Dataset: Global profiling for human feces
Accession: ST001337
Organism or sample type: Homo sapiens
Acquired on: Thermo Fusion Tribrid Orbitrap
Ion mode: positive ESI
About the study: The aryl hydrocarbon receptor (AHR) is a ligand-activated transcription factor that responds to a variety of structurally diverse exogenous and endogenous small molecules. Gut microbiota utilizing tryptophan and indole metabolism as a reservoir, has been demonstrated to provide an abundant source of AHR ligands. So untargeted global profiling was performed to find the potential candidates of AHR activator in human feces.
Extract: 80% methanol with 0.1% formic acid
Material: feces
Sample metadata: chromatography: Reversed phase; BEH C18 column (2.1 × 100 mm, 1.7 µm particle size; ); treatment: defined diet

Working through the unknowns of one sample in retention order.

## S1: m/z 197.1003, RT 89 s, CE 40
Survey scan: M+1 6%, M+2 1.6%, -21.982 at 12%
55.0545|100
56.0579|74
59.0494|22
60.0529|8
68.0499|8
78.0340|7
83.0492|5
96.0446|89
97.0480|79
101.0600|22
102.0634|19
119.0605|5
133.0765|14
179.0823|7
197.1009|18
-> Composition C10H14NO3+; not identified further. The selected precursor is its M+1 isotope peak.

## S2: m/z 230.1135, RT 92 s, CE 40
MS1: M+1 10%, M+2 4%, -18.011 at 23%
55.0547|6 = C4H7+
56.0498|22 = C3H6N+
69.0338|16 = C4H5O+
70.0655|7 = C4H8N+
72.0447|10 = C3H6NO+
74.0604|70 = C3H8NO+
84.0446|14 = C4H6NO+
84.0810|6 = C5H10N+
85.0286|9 = C4H5O2+
86.0604|18 = C4H8NO+
87.0444|100 = C4H7O2+
99.0555|7 = C4H7N2O+
102.0552|10 = C4H8NO2+
114.0665|80 = C4H8N3O+
116.0821|5 = C4H10N3O+
126.0664|11 = C5H8N3O+
144.0770|53 = C5H10N3O2+ loss of C4H6O2
146.0924|6 = C5H12N3O2+ loss of C4H4O2
182.0926|20 = C8H12N3O2+ loss of CH4O2
200.1034|24 = C8H14N3O3+ loss of CH2O
212.1044|7 = C9H14N3O3+ loss of H2O
230.1138|48 = C9H16N3O4+ precursor
-> Tentative composition C9H16N3O4+. This spectrum alone may not be enough to confirm it.

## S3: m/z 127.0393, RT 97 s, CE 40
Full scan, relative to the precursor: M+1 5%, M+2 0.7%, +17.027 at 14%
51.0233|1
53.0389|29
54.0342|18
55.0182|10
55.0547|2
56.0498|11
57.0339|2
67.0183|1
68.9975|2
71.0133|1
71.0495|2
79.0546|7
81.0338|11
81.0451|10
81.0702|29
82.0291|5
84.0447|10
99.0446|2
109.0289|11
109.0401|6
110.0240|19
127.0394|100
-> Composition C6H7O3+; not identified further.

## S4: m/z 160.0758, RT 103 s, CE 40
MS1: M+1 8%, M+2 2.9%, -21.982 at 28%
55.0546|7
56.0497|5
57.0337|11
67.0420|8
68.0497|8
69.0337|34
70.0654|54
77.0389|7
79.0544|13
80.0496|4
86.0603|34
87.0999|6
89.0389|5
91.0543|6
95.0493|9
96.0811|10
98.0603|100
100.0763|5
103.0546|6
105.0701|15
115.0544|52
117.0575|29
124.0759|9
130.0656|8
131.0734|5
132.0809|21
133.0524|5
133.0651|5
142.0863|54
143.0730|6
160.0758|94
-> Composition C10H10NO+; not identified further.

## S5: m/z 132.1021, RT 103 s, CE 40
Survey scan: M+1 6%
86.0967|100 = C5H12N+ loss of CH2O2
-> [M+H]+ of C6H13NO2; a weak lead is Isoleucine, CCC(C)C(N)C(=O)O or something close to it.
Ranked candidates for C6H13NO2 [M+H]+: Isoleucine, CCC(C)C(N)C(=O)O, p=26%; Leucine, CC(C)CC(N)C(=O)O, p=9%; Norleucine, CCCCC(N)C(=O)O, p=3%; something else, p=62%

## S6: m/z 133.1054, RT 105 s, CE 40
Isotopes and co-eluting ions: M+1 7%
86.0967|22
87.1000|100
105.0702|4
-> Composition C6H14NO2+; not identified further. The selected precursor is its M+1 isotope peak.

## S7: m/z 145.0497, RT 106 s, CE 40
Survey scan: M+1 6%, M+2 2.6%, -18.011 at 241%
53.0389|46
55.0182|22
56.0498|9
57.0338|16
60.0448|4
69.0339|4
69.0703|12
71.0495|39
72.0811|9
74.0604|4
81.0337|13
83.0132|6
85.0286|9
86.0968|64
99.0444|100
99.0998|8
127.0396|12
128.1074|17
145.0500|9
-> Losses from the precursor: H2O to 127.0396, CH2O2 to 99.0444, CH2O2 + H2O to 81.0337, C2H2O3 to 71.0495.

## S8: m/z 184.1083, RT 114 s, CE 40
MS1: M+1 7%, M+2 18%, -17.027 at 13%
55.0546|5 = C4H7+
65.0389|6 = C5H5+
68.0500|6 = C4H6N+
69.0450|5 = C3H5N2+
70.0654|100 = C4H8N+
71.0607|10 = C3H7N2+
84.0446|4 = C4H6NO+
84.0811|4 = C5H10N+
95.0606|19 = C5H7N2+ loss of C3H7NO2
96.0808|6 = C6H10N+ loss of C2H4N2O2
113.0821|4
114.0663|5 = C4H8N3O+ loss of C4H6O
138.0552|6 = C7H8NO2+ loss of CH6N2
138.1026|67 = C7H12N3+ loss of CH2O2
148.0393|19
166.0499|13
184.1079|68 = C8H14N3O2+ precursor
-> Likely formula C8H13N3O2 ([M+H]+, ion C8H14N3O2+).
Ranked candidates for C8H13N3O2 [M+H]+: 2-[2-(1H-imidazol-5-yl)ethylamino]propanoic acid, CC(NCCc1cnc[nH]1)C(=O)O, p=10%; O=C(O)C1CCCN1C1=NCCN1 (in silico), p=8%; O=C(O)C1CCN2CCC=NC2N1, p=4%; 1,4,7-triazatricyclo[5.2.1.04,10]decane-10-carboxylic acid, O=C(O)C12N3CCN1CCN2CC3, p=4%; something else, p=74%

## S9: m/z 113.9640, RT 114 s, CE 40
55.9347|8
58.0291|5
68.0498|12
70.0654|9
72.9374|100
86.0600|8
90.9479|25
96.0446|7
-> Likely iron adduct ion: FeC2H4NO+. The spectrum may be mixed.

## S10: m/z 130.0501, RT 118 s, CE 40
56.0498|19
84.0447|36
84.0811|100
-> Likely formula C5H7NO3 ([M+H]+, ion C5H8NO3+). Much of the strong signal is not assigned to this ion. The spectrum may be mixed.

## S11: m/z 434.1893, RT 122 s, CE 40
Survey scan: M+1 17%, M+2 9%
58.0654|20 = C3H8N+
68.0498|6 = C4H6N+
70.0654|35 = C4H8N+
72.0811|100 = C4H10N+
74.0063|12 = C2H4NS+
75.0920|4 = C3H11N2+
76.0218|5 = C2H6NS+
84.0446|6 = C4H6NO+
84.0811|33 = C5H10N+
98.0969|8 = C6H12N+
99.0555|15 = C4H7N2O+
99.0917|4 = C5H11N2+
100.0758|5 = C5H10NO+
107.9938|15 = C2H6NS2+
110.0967|14 = C7H12N+
112.0396|28 = C5H6NO2+
112.1123|30 = C7H14N+
127.0868|90 = C6H11N2O+
129.1388|7 = C7H17N2+
141.1026|5 = C7H13N2O+
151.0868|11 = C8H11N2O+
153.1021|6 = C8H13N2O+
155.1180|4 = C8H15N2O+
159.0589|16 = C6H11N2OS+
169.0975|61 = C8H13N2O2+
183.1125|7 = C9H15N2O2+
201.0692|19 = C8H13N2O2S+
-> Tentative composition C17H32N5O4S2+.

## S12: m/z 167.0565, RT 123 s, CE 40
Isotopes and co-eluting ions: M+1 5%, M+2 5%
55.0294|52 = C2H3N2+
82.0403|14 = C3H4N3+ loss of C3H3NO2
110.0352|100 = C4H4N3O+ loss of C2H3NO
167.0565|51 = C6H7N4O2+ precursor
-> Tentatively 1-Methylxanthine, Cn1c(=O)[nH]c2nc[nH]c2c1=O (C6H6N4O2, [M+H]+).
Ranked candidates for C6H6N4O2 [M+H]+: 1-Methylxanthine, Cn1c(=O)[nH]c2nc[nH]c2c1=O, p=67%; something else, p=33%

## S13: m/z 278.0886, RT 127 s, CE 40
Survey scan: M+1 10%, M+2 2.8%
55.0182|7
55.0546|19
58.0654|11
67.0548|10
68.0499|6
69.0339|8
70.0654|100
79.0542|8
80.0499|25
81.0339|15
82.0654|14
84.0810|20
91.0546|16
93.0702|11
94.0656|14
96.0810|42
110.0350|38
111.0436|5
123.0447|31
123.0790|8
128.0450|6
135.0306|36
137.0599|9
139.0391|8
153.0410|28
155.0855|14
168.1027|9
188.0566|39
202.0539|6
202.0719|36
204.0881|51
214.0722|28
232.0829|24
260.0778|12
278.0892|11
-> Losses from the precursor: H2O to 260.0778, CH2O2 to 232.0829, CH2O2 + H2O to 214.0722, C2H2O3 to 204.0881. Candidate ion formulas, none certain: C10H16NO8+ 0.42.

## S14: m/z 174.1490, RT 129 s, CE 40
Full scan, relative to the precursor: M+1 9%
55.0544|9 = C4H7+
58.0654|59 = C3H8N+
59.0733|20
60.0811|100 = C3H10N+
69.0702|12 = C5H9+
73.0652|7 = C4H9O+
84.0811|7 = C5H10N+ loss of C4H10O2
174.1491|41 = C9H20NO2+ precursor
-> Likely formula C9H19NO2 ([M+H]+, ion C9H20NO2+).
Ranked candidates for C9H19NO2 [M+H]+: 3-methyl-2-(trimethylammonio)pentanoate, CCC(C)C(C(=O)[O-])[N+](C)(C)C, p=17%; [(1S)-1-carboxy-3-methylbutyl]-trimethylazanium, CC(C)CC(C(=O)[O-])[N+](C)(C)C, p=11%; something else, p=72%

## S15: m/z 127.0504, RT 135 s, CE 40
51.0232|5 = C4H3+ loss of CH4N2O2
53.0389|85 = C4H5+ loss of CH2N2O2
54.0341|56 = C3H4N+ loss of C2H3NO2
55.0181|27 = C3H3O+ loss of C2H4N2O
55.0545|5 = C4H7+ loss of CN2O2
56.0498|27 = C3H6N+ loss of C2HNO2
67.0545|4
68.9974|6 = C3HO2+ loss of C2H6N2
71.0132|5 = C3H3O2+ loss of C2H4N2
71.0495|7 = C4H7O+ loss of CN2O
79.0545|26
81.0337|31
81.0449|8 = C4H5N2+ loss of CH2O2
81.0701|98
82.0291|16 = C4H4NO+ loss of CH3NO
84.0447|27 = C4H6NO+ loss of HNCO
99.0442|7
109.0288|30
109.0400|17 = C5H5N2O+ loss of H2O
110.0239|56 = C5H4NO2+ loss of NH3
127.0505|100 = C5H7N2O2+ precursor
-> Composition C5H7N2O2+; not identified further. The spectrum may be mixed.
